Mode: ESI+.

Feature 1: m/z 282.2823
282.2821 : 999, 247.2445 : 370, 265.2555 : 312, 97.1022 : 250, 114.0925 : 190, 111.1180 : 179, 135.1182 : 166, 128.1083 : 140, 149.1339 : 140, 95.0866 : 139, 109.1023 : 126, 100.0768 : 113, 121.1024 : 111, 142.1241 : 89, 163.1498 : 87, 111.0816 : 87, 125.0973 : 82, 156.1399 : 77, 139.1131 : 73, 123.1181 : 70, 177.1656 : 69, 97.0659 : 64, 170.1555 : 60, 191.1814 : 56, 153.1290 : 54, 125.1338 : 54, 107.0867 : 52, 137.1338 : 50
Probably FA 18:1 amide, C18H35NO, as [M+H]+. Confidence 0.75. Eluted at 56.3 min.

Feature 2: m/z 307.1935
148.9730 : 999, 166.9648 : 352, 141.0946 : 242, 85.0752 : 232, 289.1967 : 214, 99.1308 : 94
The ion is C18H27O4+. A better scan would help confirm this. Much of the strong signal is not assigned to this ion. Eluted at 56.0 min.

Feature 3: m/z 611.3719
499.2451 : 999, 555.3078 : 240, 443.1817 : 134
Ion formula probably C40H52O3P+. Class: Benzene and substituted derivatives. Confidence 0.66. Eluted at 55.4 min.
Possible structures for C40H51O3P [M+H]+ (probability): CC(C)(C)c1ccc(OP(Oc2ccc(-c3ccccc3)cc2)Oc2ccc(C(C)(C)C)cc2C(C)(C)C)c(C(C)(C)C)c1 (in silico) 0.10 | other 0.90

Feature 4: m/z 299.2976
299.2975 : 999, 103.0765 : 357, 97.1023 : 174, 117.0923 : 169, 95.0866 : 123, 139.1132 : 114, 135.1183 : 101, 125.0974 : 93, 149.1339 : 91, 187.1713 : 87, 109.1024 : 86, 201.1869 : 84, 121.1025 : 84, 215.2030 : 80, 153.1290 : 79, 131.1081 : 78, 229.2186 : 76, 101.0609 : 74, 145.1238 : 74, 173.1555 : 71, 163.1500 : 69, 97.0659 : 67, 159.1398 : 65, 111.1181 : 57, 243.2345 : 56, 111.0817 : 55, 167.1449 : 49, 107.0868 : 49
[M+H]+ of C19H38O2; a weak lead is Methyl stearate, CCCCCCCCCCCCCCCCCC(=O)OC or something close to it. Class: Fatty Acyls. Confidence 0.51. Eluted at 56.7 min.
Possible structures for C19H38O2 [M+H]+ (probability): Methyl stearate, CCCCCCCCCCCCCCCCCC(=O)OC 0.29 | FA 19:0, CCCCCCCCCCCCCCCCCCC(=O)O 0.03 | other 0.68

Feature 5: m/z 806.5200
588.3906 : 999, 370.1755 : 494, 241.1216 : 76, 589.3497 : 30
Ion C48H69N3NaO6+, likely [M+Na]+ of C48H69N3O6; structure open. Class: Benzene and substituted derivatives. A better scan would help confirm this. Confidence 0.75. Eluted at 56.7 min.
Possible structures for C48H69N3O6 [M+Na]+ (probability): Irganox 3114, CC(C)(C)c1cc(Cn2c(=O)n(Cc3cc(C(C)(C)C)c(O)c(C(C)(C)C)c3)c(=O)n(Cc3cc(C(C)(C)C)c(O)c(C(C)(C)C)c3)c2=O)cc(C(C)(C)C)c1O 0.30 | other 0.70

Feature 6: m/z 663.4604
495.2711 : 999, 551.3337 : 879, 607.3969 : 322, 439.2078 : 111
Likely Tris(2,4-di-tert-butylphenyl)phosphate, CC(C)(C)c1ccc(OP(=O)(Oc2ccc(C(C)(C)C)cc2C(C)(C)C)Oc2ccc(C(C)(C)C)cc2C(C)(C)C)c(C(C)(C)C)c1 (C42H63O4P, [M+H]+). Class: Organic phosphoric acids and derivatives. Confidence 0.80. Eluted at 55.4 min.
Possible structures for C42H63O4P [M+H]+ (probability): Tris(2,4-di-tert-butylphenyl)phosphate, CC(C)(C)c1ccc(OP(=O)(Oc2ccc(C(C)(C)C)cc2C(C)(C)C)Oc2ccc(C(C)(C)C)cc2C(C)(C)C)c(C(C)(C)C)c1 0.80 | tris(3,5-ditert-butylphenyl) phosphate, CC(C)(C)c1cc(OP(=O)(Oc2cc(C(C)(C)C)cc(C(C)(C)C)c2)Oc2cc(C(C)(C)C)cc(C(C)(C)C)c2)cc(C(C)(C)C)c1 0.04 | other 0.16

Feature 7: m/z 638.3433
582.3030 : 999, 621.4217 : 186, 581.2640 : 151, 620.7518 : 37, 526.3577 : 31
Ion formula probably C33H54NO7P2+. Another ion of the same compound would help confirm this. Much of the strong signal is not assigned to this ion. Eluted at 57.1 min.

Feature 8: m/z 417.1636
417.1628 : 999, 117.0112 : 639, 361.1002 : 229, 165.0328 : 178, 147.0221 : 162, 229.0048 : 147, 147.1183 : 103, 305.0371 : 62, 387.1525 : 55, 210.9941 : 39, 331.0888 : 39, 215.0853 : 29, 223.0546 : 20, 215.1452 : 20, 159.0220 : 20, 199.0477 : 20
[M+H]+ of C19H30O6P2; a weak lead is CC(C)(C)c1ccc(OP2OCC3(COP(O)OC3)CO2)c(C(C)(C)C)c1 or something close to it. Confidence 0.52. Eluted at 55.1 min.
Possible structures for C19H30O6P2 [M+H]+ (probability): CC(C)(C)c1ccc(OP2OCC3(COP(O)OC3)CO2)c(C(C)(C)C)c1 0.35 | CC(C)(C)c1cccc(C(C)(C)C)c1OP1OCC2(COP(O)OC2)CO1 (in silico) 0.03 | other 0.62

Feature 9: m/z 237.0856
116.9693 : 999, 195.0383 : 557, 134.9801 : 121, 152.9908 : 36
Reads as calcium adduct ion (CaC8H21O3S+). A better scan would help confirm this. Confidence 0.80. Eluted at 56.2 min.

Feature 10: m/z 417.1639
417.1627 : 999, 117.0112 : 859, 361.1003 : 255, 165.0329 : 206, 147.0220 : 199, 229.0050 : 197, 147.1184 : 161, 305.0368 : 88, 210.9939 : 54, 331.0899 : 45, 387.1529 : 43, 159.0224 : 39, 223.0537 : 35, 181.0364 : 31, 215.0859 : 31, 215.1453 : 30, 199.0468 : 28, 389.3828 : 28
[M+H]+ of C19H30O6P2; a weak lead is CC(C)(C)c1ccc(OP2OCC3(COP(O)OC3)CO2)c(C(C)(C)C)c1 or something close to it. Confidence 0.52. Eluted at 56.1 min.
Possible structures for C19H30O6P2 [M+H]+ (probability): CC(C)(C)c1ccc(OP2OCC3(COP(O)OC3)CO2)c(C(C)(C)C)c1 0.35 | CC(C)(C)c1cccc(C(C)(C)C)c1OP1OCC2(COP(O)OC2)CO1 (in silico) 0.03 | other 0.62

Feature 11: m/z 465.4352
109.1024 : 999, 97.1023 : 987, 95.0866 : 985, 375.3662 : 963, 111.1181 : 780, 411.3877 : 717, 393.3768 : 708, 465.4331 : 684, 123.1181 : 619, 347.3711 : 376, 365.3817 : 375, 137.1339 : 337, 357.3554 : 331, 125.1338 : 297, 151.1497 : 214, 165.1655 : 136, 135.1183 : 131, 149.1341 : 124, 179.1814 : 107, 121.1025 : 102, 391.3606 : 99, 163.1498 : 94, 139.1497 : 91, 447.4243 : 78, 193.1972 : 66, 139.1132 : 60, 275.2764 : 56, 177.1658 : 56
Ion formula probably C30H57O3+. Confidence 0.58. Eluted at 56.3 min.

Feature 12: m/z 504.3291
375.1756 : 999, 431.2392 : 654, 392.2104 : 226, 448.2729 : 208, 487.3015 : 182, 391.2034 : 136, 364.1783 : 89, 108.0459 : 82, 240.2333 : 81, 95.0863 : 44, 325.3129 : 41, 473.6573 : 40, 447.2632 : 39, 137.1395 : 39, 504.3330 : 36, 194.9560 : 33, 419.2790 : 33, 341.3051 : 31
Ion formula probably C29H47NO4P+. A better scan would help confirm this. Confidence 0.63. Eluted at 54.4 min.
Possible structures for C29H43O4P [M+NH4]+ (probability): CC(C)(C)c1cc2c(c(C(C)(C)C)c1)OP(=O)(O)Oc1c(cc(C(C)(C)C)cc1C(C)(C)C)C2 0.33 | other 0.67

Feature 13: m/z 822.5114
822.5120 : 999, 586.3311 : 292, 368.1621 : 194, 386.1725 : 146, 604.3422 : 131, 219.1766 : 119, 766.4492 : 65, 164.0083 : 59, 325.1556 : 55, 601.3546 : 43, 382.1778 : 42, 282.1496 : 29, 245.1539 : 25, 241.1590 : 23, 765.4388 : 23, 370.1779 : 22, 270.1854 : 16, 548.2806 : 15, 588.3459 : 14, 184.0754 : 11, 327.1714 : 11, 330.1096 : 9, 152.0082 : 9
Ion C48H69N3NaO7+, likely [M+Na]+ of C48H69N3O7; structure open. Confidence 0.89. Eluted at 55.6 min.
Possible structures for C48H69N3O7 [M+Na]+ (probability): CC(C)(C)c1cc(Cn2c(=O)n(Cc3cc(C(C)(C)C)c(O)c(C(C)(C)C)c3)c(=O)n(Cc3cc(C(C)(C)C)c(O)c(C(C)(C)CO)c3)c2=O)cc(C(C)(C)C)c1O (in silico) 0.07 | CC(C)(C)c1cc(Cn2c(=O)n(Cc3cc(C(C)(C)C)c(O)c(C(C)(C)C)c3)c(=O)n(C(O)c3cc(C(C)(C)C)c(O)c(C(C)(C)C)c3)c2=O)cc(C(C)(C)C)c1O (in silico) 0.04 | CC(C)(C)c1cc(Cn2c(=O)n(Cc3cc(C(C)(C)C)c(O)c(C(C)(C)C)c3)c(=O)n(Cc3cc(C(C)(C)C)c(O)c(C(C)(C)C)c3O)c2=O)cc(C(C)(C)C)c1O (in silico) 0.04 | other 0.85

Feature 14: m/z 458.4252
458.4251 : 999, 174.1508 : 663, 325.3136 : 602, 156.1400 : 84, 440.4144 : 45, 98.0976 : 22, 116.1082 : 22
Ion C27H56NO4+, likely [M+H]+ of C27H55NO4; structure open. Class: Fatty Acyls. A better scan would help confirm this. Confidence 0.82. Eluted at 54.6 min.

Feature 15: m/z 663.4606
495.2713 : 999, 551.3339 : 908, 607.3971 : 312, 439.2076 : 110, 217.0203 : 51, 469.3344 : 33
Likely Tris(2,4-di-tert-butylphenyl)phosphate, CC(C)(C)c1ccc(OP(=O)(Oc2ccc(C(C)(C)C)cc2C(C)(C)C)Oc2ccc(C(C)(C)C)cc2C(C)(C)C)c(C(C)(C)C)c1 (C42H63O4P, [M+H]+). Class: Organic phosphoric acids and derivatives. Confidence 0.80. Eluted at 56.3 min.
Possible structures for C42H63O4P [M+H]+ (probability): Tris(2,4-di-tert-butylphenyl)phosphate, CC(C)(C)c1ccc(OP(=O)(Oc2ccc(C(C)(C)C)cc2C(C)(C)C)Oc2ccc(C(C)(C)C)cc2C(C)(C)C)c(C(C)(C)C)c1 0.80 | tris(3,5-ditert-butylphenyl) phosphate, CC(C)(C)c1cc(OP(=O)(Oc2cc(C(C)(C)C)cc(C(C)(C)C)c2)Oc2cc(C(C)(C)C)cc(C(C)(C)C)c2)cc(C(C)(C)C)c1 0.04 | other 0.16

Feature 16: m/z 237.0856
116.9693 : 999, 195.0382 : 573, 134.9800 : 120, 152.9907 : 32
Reads as calcium adduct ion (CaC8H21O3S+). A better scan would help confirm this. Confidence 0.88. Eluted at 55.2 min.

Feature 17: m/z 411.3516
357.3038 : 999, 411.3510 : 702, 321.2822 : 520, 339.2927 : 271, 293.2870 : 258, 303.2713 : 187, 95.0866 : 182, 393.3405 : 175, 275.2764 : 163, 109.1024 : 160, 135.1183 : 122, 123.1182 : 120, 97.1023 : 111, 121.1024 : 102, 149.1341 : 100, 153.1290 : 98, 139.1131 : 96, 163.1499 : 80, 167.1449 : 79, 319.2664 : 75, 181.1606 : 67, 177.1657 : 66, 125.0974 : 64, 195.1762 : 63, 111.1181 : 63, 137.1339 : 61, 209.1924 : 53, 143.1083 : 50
Ion formula probably C25H47O4+. Confidence 0.74. Eluted at 55.2 min.

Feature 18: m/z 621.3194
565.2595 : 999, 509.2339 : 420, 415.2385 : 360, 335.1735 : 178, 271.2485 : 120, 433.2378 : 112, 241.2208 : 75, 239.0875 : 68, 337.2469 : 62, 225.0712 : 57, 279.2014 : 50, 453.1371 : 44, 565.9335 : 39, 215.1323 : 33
Ion C33H51O7P2+, likely [M+H]+ of C33H50O7P2; structure open. Class: Benzene and substituted derivatives. A better scan would help confirm this. Confidence 0.89. Eluted at 56.1 min.
Possible structures for C33H50O7P2 [M+H]+ (probability): CC(C)(C)c1ccc(OP2OCC3(CO2)COP(=O)(Oc2ccc(C(C)(C)C)cc2C(C)(C)C)OC3)c(C(C)(C)C)c1 0.29 | CC(C)(C)c1ccc(OP2(=O)OCC3(CO2)COP(=O)(c2ccc(C(C)(C)C)cc2C(C)(C)C)OC3)c(C(C)(C)C)c1 (in silico) 0.03 | other 0.68

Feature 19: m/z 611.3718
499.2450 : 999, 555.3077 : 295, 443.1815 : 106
Ion formula probably C40H52O3P+. Class: Benzene and substituted derivatives. Confidence 0.66. Eluted at 56.4 min.
Possible structures for C40H51O3P [M+H]+ (probability): CC(C)(C)c1ccc(OP(Oc2ccc(-c3ccccc3)cc2)Oc2ccc(C(C)(C)C)cc2C(C)(C)C)c(C(C)(C)C)c1 (in silico) 0.10 | other 0.90

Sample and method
Sample origin: Mus musculus
Acquired on: LTQ Orbitrap Velos
Study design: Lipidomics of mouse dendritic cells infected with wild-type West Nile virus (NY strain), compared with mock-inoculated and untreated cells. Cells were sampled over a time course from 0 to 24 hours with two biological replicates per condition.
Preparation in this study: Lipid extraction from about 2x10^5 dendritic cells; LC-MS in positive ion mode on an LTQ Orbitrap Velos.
Sample: treatment: untreated; material: dendritic cells; time: 0 h; method: lipidomics, positive mode, LTQ Orbitrap Velos
Project: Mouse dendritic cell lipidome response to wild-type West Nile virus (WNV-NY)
